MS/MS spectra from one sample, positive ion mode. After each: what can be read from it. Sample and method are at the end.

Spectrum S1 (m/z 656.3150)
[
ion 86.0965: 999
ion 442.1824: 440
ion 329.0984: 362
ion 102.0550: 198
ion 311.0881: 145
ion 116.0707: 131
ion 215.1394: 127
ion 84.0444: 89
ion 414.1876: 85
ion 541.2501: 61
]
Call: C29H46N5O12+; most likely C29H45N5O12 as [M+H]+. No structure assigned. Confidence 0.77. Elutes at 4.9 min.
Peak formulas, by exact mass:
- 541.2501 = C24H37N4O10+
- 442.1824 = C19H28N3O9+
- 414.1876 = C18H28N3O8+
- 329.0984 = C13H17N2O8+
- 311.0881 = C13H15N2O7+
- 215.1394 = C10H19N2O3+
- 116.0707 = C5H10NO2+
- 102.0550 = C4H8NO2+
- 86.0965 = C5H12N+
- 84.0444 = C4H6NO+

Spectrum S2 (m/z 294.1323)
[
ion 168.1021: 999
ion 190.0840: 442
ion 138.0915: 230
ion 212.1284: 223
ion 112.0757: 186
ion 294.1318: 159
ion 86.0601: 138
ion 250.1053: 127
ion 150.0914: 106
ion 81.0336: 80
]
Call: Ion formula probably C13H21NNaO5+. Another ion of the same compound would help confirm this. Confidence 0.86. Elutes at 5.0 min.
Peak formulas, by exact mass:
- 294.1318 = C13H21NNaO5+ (precursor)
- 250.1053 = C11H17NNaO4+ (loss of C2H4O)
- 212.1284 = C11H18NO3+ (loss of C2H3NaO2)
- 190.0840 = C9H13NNaO2+
- 168.1021 = C9H14NO2+
- 150.0914 = C9H12NO+
- 138.0915 = C8H12NO+
- 112.0757 = C6H10NO+
- 86.0601 = C4H8NO+
- 81.0336 = C5H5O+

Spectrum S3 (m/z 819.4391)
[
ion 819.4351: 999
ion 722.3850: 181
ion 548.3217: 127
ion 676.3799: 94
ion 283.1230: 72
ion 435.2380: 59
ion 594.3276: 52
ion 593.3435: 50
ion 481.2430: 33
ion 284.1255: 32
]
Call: C40H60N8NaO9+; most likely C40H60N8O9 as [M+Na]+. No structure assigned. Another ion of the same compound would help confirm this. Confidence 0.76. Elutes at 5.0 min.

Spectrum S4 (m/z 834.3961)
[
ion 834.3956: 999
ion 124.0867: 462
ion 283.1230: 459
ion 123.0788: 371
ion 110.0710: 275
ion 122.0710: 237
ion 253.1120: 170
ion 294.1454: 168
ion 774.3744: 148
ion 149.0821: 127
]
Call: Ion formula probably C44H52N9O8+. Another ion of the same compound would help confirm this. Confidence 0.57. Elutes at 5.0 min.
Peak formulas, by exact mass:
- 834.3956 = C44H52N9O8+ (precursor)
- 774.3744 = C42H48N9O6+ (loss of C2H4O2)
- 283.1230 = C20H15N2+
- 149.0821 = C7H9N4+
- 124.0867 = C6H10N3+
- 123.0788 = C6H9N3+•
- 122.0710 = C6H8N3+
- 110.0710 = C5H8N3+

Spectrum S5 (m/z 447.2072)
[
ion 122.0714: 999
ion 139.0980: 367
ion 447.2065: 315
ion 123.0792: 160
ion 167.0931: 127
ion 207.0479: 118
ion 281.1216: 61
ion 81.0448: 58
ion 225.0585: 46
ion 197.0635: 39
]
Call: Ranked ion formulas (unconfirmed): C22H31N4O4S+ (score 0.50, explains 100%). The first would be C22H30N4O4S as [M+H]+. Under C22H31N4O4S+: assigned ions: 281.1216 C15H21O3S+, 225.0585 C11H13O3S+, 207.0479 C11H11O2S+, 167.0931 C7H11N4O+, 139.0980 C6H11N4+, 122.0714 C6H8N3+, 81.0448 C4H5N2+. Elutes at 5.0 min.

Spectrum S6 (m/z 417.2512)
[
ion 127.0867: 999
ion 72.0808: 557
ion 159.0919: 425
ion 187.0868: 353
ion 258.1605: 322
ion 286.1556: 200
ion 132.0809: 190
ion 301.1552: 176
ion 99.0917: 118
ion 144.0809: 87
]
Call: C22H33N4O4+; most likely C22H32N4O4 as [M+H]+. No structure assigned. Confidence 0.98. Elutes at 5.0 min.
Ranked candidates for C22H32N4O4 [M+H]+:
- CC(C)CC(NC(=O)C(Cc1c[nH]c2ccccc12)NC(=O)C(N)C(C)C)C(=O)O, p=0.08
- CCC(C)C(NC(=O)C(Cc1c[nH]c2ccccc12)NC(=O)C(N)C(C)C)C(=O)O, p=0.05
- not listed, p=0.87
Peak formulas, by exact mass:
- 301.1552 = C17H21N2O3+
- 286.1556 = C16H20N3O2+
- 258.1605 = C15H20N3O+
- 187.0868 = C11H11N2O+
- 159.0919 = C10H11N2+
- 144.0809 = C10H10N+
- 132.0809 = C9H10N+
- 127.0867 = C6H11N2O+
- 99.0917 = C5H11N2+
- 72.0808 = C4H10N+

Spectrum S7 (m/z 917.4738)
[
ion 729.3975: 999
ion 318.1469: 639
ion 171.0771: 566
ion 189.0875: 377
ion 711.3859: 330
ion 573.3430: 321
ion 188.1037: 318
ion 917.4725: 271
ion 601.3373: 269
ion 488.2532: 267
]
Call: No annotation. Elutes at 5.0 min.

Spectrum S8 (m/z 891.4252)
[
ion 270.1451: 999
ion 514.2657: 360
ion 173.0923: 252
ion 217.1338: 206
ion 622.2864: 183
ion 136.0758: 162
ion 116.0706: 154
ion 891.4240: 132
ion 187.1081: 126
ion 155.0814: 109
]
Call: Low-mass fragments fit 173.0923 C7H13N2O3+, 155.0814 C7H11N2O2+, 136.0758 C8H10NO+, 116.0706 C5H10NO2+. Commonly read as 136.0758 (tyrosine immonium), though other structures fit. Elutes at 5.0 min.

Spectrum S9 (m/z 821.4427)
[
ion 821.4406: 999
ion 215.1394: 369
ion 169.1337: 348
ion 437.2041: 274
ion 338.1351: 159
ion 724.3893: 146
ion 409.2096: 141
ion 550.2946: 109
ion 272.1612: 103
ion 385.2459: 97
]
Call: C38H61N8O12+; most likely C38H60N8O12 as [M+H]+. No structure assigned. Confidence 0.88. Elutes at 5.0 min.
Ranked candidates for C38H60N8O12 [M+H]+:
- CC(C)CC(NC(=O)C(NC(=O)C1CCCN1C(=O)C(CCC(=O)O)NC(=O)C1CCC(=O)N1)C(C)C)C(=O)NCC(=O)N1CCCC1C(=O)NC(C(=O)O)C(C)C (in silico), p=0.20
- not listed, p=0.80
Peak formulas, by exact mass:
- 821.4406 = C38H61N8O12+ (precursor)
- 215.1394 = C10H19N2O3+
- 169.1337 = C9H17N2O+

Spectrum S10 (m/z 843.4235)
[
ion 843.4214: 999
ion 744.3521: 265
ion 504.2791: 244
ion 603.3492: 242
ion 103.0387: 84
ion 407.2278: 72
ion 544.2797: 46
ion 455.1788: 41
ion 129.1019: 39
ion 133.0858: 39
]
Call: Ion formula probably C38H60N8NaO12+. Confidence 0.58. Elutes at 5.0 min.
Ranked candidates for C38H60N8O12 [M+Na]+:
- CC(C)CC(NC(=O)C(NC(=O)C1CCCN1C(=O)C(CCC(=O)O)NC(=O)C1CCC(=O)N1)C(C)C)C(=O)NCC(=O)N1CCCC1C(=O)NC(C(=O)O)C(C)C (in silico), p=0.10
- not listed, p=0.90
Peak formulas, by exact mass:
- 843.4214 = C38H60N8NaO12+ (precursor)
- 744.3521 = C33H51N7NaO11+ (loss of C5H9NO)
- 129.1019 = C6H13N2O+
- 103.0387 = C4H7O3+

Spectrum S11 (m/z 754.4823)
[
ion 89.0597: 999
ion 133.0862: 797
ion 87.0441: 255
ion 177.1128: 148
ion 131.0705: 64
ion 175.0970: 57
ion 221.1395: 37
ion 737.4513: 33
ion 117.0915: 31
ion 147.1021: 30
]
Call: Tentatively OCCCOCCOCCOCCOCCOCCOCCOCCOCCOCCOCCOCCOCCOCCOCCOCCO or a related isomer (C33H68O17, [M+NH4]+). Confidence 0.51. Elutes at 5.0 min.
Ranked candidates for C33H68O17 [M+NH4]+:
- COCCOCCOCCOCCOCCOCCOCCOCCOCCOCCOCCOCCOCCOCCOCCOCCO, p=0.30
- OCCCOCCOCCOCCOCCOCCOCCOCCOCCOCCOCCOCCOCCOCCOCCOCCO, p=0.04
- not listed, p=0.66
Peak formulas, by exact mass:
- 177.1128 = C8H17O4+
- 175.0970 = C8H15O4+
- 131.0705 = C6H11O3+
- 89.0597 = C4H9O2+
- 87.0441 = C4H7O2+

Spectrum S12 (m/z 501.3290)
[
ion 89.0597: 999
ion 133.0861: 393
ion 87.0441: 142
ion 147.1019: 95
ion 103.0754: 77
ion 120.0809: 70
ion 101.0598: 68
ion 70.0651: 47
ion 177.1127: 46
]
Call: Ion formula probably C23H49O11+. Confidence 0.89. Elutes at 5.0 min.
Peak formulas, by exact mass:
- 177.1127 = C8H17O4+
- 147.1019 = C7H15O3+
- 103.0754 = C5H11O2+
- 101.0598 = C5H9O2+
- 89.0597 = C4H9O2+
- 87.0441 = C4H7O2+

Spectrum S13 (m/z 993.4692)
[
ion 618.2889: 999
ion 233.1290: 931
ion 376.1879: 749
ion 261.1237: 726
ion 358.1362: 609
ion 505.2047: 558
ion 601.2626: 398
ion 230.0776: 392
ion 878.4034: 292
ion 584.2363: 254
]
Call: C47H65N10O14+; most likely C47H64N10O14 as [M+H]+. No structure assigned. Confidence 0.74. Elutes at 5.0 min.
Peak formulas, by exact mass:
- 878.4034 = C42H56N9O12+
- 261.1237 = C14H17N2O3+
- 233.1290 = C13H17N2O2+

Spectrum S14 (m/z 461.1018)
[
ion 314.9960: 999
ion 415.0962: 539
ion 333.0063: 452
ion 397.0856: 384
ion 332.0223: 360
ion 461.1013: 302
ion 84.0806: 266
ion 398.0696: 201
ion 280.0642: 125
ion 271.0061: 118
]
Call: Precursor loses CH2O2 to 415.0962, CH2O2 + H2O to 397.0856. Ranked ion formulas (unconfirmed): C21H21N2O8S+ (score 0.58, explains 100%). The first would be C21H20N2O8S as [M+H]+. Under C21H21N2O8S+: peaks explained: 415.0962 C20H19N2O6S+, 398.0696 C20H16NO6S+, 397.0856 C20H17N2O5S+, 333.0063 C15H9O7S+, 332.0223 C15H10NO6S+, 280.0642 C13H14NO4S+, 84.0806 C5H10N+. Elutes at 5.0 min.

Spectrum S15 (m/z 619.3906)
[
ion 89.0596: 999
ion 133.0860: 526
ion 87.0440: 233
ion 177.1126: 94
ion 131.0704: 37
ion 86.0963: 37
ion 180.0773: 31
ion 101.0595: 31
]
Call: Ion formula probably C28H59O14+. Confidence 0.65. Elutes at 5.0 min.
Peak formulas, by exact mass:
- 177.1126 = C8H17O4+
- 89.0596 = C4H9O2+
- 87.0440 = C4H7O2+

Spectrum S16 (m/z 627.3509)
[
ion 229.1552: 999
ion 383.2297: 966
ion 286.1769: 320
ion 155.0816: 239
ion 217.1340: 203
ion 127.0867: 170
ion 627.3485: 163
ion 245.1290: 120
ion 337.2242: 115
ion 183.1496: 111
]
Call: [M+H]+ of C32H46N6O7; probably Isoleucine, L-prolyl-phenylalanyl-prolylglycyl-prolyl-, CCC(C)C(NC(=O)C1CCCN1C(=O)CNC(=O)C1CCCN1C(=O)C(Cc1ccccc1)NC(=O)C1CCCN1)C(=O)O or a near isomer. Confidence 0.72. Elutes at 5.0 min.
Ranked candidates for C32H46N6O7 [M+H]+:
- Isoleucine, L-prolyl-phenylalanyl-prolylglycyl-prolyl-, CCC(C)C(NC(=O)C1CCCN1C(=O)CNC(=O)C1CCCN1C(=O)C(Cc1ccccc1)NC(=O)C1CCCN1)C(=O)O, p=0.72
- CC(C)CC(NC(=O)C1CCCN1C(=O)CNC(=O)C1CCCN1C(=O)C(Cc1ccccc1)NC(=O)C1CCCN1)C(=O)O (in silico), p=0.03
- not listed, p=0.25
Peak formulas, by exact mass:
- 627.3485 = C32H47N6O7+ (precursor)
- 383.2297 = C18H31N4O5+
- 337.2242 = C17H29N4O3+
- 286.1769 = C13H24N3O4+
- 245.1290 = C14H17N2O2+
- 229.1552 = C11H21N2O3+
- 217.1340 = C13H17N2O+
- 183.1496 = C10H19N2O+
- 155.0816 = C7H11N2O2+
- 127.0867 = C6H11N2O+

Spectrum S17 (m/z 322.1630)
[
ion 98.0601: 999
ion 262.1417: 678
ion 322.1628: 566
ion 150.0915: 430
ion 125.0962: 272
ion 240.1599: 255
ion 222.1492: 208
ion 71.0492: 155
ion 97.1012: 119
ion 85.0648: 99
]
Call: Ion formula probably C15H25NNaO5+. Another ion of the same compound would help confirm this. Confidence 0.86. Elutes at 5.0 min.
Peak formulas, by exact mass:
- 322.1628 = C15H25NNaO5+ (precursor)
- 262.1417 = C13H21NNaO3+ (loss of C2H4O2)
- 240.1599 = C13H22NO3+ (loss of C2H3NaO2)
- 222.1492 = C13H20NO2+
- 150.0915 = C9H12NO+
- 125.0962 = C8H13O+
- 98.0601 = C5H8NO+
- 97.1012 = C7H13+
- 85.0648 = C5H9O+
- 71.0492 = C4H7O+

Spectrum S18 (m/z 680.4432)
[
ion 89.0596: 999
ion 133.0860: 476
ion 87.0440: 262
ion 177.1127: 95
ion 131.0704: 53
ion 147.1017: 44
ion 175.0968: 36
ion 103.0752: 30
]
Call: Tentatively OCCOCCOCCOCCOCCOCCOCCCCOCCOCCOCCOCCOCCOCCOCCO or a related isomer (C30H62O15, [M+NH4]+). Confidence 0.52. Elutes at 5.1 min.
Ranked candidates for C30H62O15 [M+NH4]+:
- CCOCCOCCOCCOCCOCCOCCOCCOCCOCCOCCOCCOCCOCCOCCO, p=0.30
- OCCOCCOCCOCCOCCOCCOCCCCOCCOCCOCCOCCOCCOCCOCCO, p=0.17
- not listed, p=0.53
Peak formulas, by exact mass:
- 177.1127 = C8H17O4+
- 147.1017 = C7H15O3+
- 131.0704 = C6H11O3+
- 89.0596 = C4H9O2+
- 87.0440 = C4H7O2+

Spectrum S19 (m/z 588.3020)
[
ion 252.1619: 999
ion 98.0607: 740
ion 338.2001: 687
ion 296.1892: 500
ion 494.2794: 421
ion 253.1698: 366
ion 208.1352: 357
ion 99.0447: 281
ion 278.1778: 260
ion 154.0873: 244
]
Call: Unassigned. Elutes at 5.1 min.

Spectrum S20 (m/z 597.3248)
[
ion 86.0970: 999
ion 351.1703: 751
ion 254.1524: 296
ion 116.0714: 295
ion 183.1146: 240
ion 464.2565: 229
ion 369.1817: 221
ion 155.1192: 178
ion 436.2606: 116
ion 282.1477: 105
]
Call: Low-mass fragments fit 86.0970 C5H12N+. Commonly read as 86.0970 (leucine or isoleucine immonium), though other structures fit. Elutes at 5.1 min.

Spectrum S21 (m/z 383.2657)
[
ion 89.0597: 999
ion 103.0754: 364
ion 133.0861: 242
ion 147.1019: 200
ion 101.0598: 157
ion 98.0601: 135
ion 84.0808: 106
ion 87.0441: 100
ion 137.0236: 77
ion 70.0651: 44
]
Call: Low-mass fragments fit 147.1019 C7H15O3+, 103.0754 C5H11O2+, 101.0598 C5H9O2+, 98.0601 C5H8NO+, 89.0597 C4H9O2+, 87.0441 C4H7O2+, 84.0808 C5H10N+. Commonly read as 89.0597 (polyethylene glycol unit), though other structures fit. Ranked ion formulas (unconfirmed): C19H35N4O4+ (score 0.34, explains 98%). Elutes at 5.1 min.

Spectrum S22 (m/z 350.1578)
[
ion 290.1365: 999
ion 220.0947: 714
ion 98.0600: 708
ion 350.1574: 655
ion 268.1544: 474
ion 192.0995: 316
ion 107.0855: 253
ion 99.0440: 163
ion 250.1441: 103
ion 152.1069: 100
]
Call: Ion formula probably C16H25NNaO6+. Confidence 0.54. Elutes at 5.1 min.
Ranked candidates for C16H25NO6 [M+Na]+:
- CC(=O)OC(C)C=CC(=O)NC1CC(C)C(CC(=O)O)OC1C (in silico), p=0.08
- CC(=O)OCC=C(C)C(=O)NC1OC(CC(=O)O)C(C)CC1C (in silico), p=0.03
- not listed, p=0.89
Peak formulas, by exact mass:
- 350.1574 = C16H25NNaO6+ (precursor)
- 290.1365 = C14H21NNaO4+ (loss of C2H4O2)
- 268.1544 = C14H22NO4+ (loss of C2H3NaO2)
- 250.1441 = C14H20NO3+
- 220.0947 = C10H15NNaO3+
- 192.0995 = C9H15NNaO2+
- 152.1069 = C9H14NO+
- 107.0855 = C8H11+
- 99.0440 = C5H7O2+
- 98.0600 = C5H8NO+

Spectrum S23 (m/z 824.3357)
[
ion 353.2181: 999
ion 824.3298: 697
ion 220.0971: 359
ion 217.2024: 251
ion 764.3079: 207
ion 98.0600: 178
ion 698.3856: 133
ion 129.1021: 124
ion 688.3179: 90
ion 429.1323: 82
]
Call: Low-mass fragments fit 129.1021 C6H13N2O+, 98.0600 C5H8NO+. Elutes at 5.1 min.

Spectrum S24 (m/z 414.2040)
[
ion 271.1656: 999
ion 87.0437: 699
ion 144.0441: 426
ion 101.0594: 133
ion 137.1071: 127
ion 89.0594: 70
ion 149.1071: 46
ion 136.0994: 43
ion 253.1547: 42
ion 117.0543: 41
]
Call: C22H28N3O5+; most likely C22H27N3O5 as [M+H]+. No structure assigned. Confidence 0.81. Elutes at 5.1 min.
Peak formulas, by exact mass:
- 271.1656 = C13H23N2O4+
- 253.1547 = C13H21N2O3+
- 149.1071 = C9H13N2+
- 144.0441 = C9H6NO+
- 137.1071 = C8H13N2+
- 117.0543 = C5H9O3+
- 101.0594 = C5H9O2+
- 87.0437 = C4H7O2+

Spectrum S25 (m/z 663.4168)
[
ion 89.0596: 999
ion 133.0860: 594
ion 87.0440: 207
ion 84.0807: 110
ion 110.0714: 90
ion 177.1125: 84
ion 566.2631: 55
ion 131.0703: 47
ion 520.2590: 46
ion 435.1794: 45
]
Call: Low-mass fragments fit 110.0714 C5H8N3+, 89.0596 C4H9O2+, 87.0440 C4H7O2+, 84.0807 C5H10N+. Commonly read as 89.0596 (polyethylene glycol unit), though other structures fit. Elutes at 5.2 min.

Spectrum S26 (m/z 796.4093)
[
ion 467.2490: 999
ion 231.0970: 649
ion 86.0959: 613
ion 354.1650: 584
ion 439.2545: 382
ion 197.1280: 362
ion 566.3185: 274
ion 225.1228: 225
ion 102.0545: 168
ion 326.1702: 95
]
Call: Low-mass fragments fit 102.0545 C4H8NO2+, 86.0959 C5H12N+. Commonly read as 86.0959 (leucine or isoleucine immonium), though other structures fit. Elutes at 5.2 min.

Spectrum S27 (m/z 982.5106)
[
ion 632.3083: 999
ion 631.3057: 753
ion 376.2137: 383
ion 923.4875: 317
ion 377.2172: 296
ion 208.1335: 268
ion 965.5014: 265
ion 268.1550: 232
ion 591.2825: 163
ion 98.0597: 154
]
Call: Low-mass fragments fit 98.0597 C5H8NO+. Elutes at 5.2 min.

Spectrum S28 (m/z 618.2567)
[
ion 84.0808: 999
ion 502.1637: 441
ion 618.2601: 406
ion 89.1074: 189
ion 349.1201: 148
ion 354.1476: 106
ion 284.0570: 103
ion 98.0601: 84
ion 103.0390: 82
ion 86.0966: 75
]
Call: Low-mass fragments fit 103.0390 C4H7O3+, 98.0601 C5H8NO+, 89.1074 C4H13N2+, 86.0966 C5H12N+, 84.0808 C5H10N+. Commonly read as 84.0808 (lysine or pipecolate immonium), though other structures fit. Elutes at 5.2 min.

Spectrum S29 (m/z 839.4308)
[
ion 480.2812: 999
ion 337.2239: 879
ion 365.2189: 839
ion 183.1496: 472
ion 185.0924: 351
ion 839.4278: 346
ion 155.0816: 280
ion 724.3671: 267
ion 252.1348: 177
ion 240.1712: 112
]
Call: Low-mass fragments fit 155.0816 C7H11N2O2+. Elutes at 5.2 min.

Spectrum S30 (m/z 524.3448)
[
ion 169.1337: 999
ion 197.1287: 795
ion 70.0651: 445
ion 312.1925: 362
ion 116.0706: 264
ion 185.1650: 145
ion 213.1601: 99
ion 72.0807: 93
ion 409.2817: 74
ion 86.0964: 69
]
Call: Tentatively CC(C)CC(NC(=O)C(N)C(C)C)C(=O)N1CCCC1C(=O)NC(C(=O)N1CCCC1C(=O)O)C(C)C or a related isomer (C26H45N5O6, [M+H]+). Confidence 0.53. Elutes at 5.2 min.
Ranked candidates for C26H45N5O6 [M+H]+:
- CC(C)CC(NC(=O)C(N)C(C)C)C(=O)N1CCCC1C(=O)NC(C(=O)N1CCCC1C(=O)O)C(C)C, p=0.36
- CCC(C)C(NC(=O)C(N)C(C)C)C(=O)N1CCCC1C(=O)NC(C(=O)N1CCCC1C(=O)O)C(C)C (in silico), p=0.03
- not listed, p=0.61
Peak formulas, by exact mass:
- 409.2817 = C21H37N4O4+
- 312.1925 = C15H26N3O4+
- 213.1601 = C11H21N2O2+
- 197.1287 = C10H17N2O2+
- 185.1650 = C10H21N2O+
- 169.1337 = C9H17N2O+
- 116.0706 = C5H10NO2+
- 86.0964 = C5H12N+
- 72.0807 = C4H10N+
- 70.0651 = C4H8N+

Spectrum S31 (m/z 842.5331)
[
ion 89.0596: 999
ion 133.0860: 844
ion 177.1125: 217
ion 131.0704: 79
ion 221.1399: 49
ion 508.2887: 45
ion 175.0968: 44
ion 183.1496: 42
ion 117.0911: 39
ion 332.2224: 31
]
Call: Ion formula probably C37H80NO19+. Confidence 0.54. Elutes at 5.2 min.
Peak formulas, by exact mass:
- 177.1125 = C8H17O4+
- 175.0968 = C8H15O4+
- 131.0704 = C6H11O3+
- 89.0596 = C4H9O2+

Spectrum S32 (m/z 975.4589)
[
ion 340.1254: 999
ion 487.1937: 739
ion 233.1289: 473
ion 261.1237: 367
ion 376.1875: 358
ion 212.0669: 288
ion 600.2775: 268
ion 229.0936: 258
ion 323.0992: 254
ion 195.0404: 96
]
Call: Ion formula probably C47H63N10O13+. Confidence 0.60. Elutes at 5.2 min.
Peak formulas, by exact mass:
- 261.1237 = C14H17N2O3+
- 233.1289 = C13H17N2O2+
- 212.0669 = C8H10N3O4+
- 195.0404 = C8H7N2O4+

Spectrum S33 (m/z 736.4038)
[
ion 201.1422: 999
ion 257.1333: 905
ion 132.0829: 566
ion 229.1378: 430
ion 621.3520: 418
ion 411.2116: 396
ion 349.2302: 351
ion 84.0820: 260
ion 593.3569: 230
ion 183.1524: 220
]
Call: Ion formula probably C36H55N7NaO8+. Another ion of the same compound would help confirm this. Confidence 0.64. Elutes at 5.2 min.
Peak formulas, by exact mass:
- 229.1378 = C6H18N6NaO2+

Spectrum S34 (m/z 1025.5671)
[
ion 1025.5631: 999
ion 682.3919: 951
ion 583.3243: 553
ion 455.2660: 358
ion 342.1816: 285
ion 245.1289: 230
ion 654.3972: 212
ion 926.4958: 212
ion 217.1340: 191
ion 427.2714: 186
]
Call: Ion formula probably C50H77N10O13+. Confidence 0.51. Elutes at 5.3 min.
Peak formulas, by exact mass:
- 1025.5631 = C50H77N10O13+ (precursor)
- 926.4958 = C45H68N9O12+ (loss of C5H9NO)
- 427.2714 = C24H35N4O3+
- 342.1816 = C19H24N3O3+
- 245.1289 = C14H17N2O2+
- 217.1340 = C13H17N2O+

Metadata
Species: Burkholderia
Mass spectrometer: Orbitrap ID-X
Method: Orbitrap ID-X LC-MS/MS
Extract: XAD resin
Title: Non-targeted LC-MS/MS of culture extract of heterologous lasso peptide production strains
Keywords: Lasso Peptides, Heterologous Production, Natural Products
